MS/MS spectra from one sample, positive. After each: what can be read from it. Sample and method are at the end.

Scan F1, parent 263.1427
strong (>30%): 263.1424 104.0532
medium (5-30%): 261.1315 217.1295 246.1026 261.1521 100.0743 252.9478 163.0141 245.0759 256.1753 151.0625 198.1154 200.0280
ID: The ion is C11H23N2O3S+. This scan alone may not settle the call. RT = 106 s

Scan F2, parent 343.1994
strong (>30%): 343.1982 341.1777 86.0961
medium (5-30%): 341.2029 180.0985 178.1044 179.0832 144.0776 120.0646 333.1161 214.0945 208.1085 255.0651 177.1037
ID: Small ions: 120.0646 C4H10NO3+, 86.0961 C5H12N+. Commonly read as 86.0961 (leucine or isoleucine immonium), though other structures fit. RT = 103 s

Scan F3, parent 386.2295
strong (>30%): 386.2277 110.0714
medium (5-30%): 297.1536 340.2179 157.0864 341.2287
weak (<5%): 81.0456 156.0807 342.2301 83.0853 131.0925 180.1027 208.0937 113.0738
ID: Small ions: 156.0807 C11H10N+, 83.0853 C6H11+. RT = 103 s

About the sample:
Sample origin: Homo sapiens
Mass spectrometer: maXis
This injection: method: reverse phase C18, ESI positive, maXis II; clinical group: liver cirrhosis; material: feces; extract: methanol-water (1:1)
Study: twin study
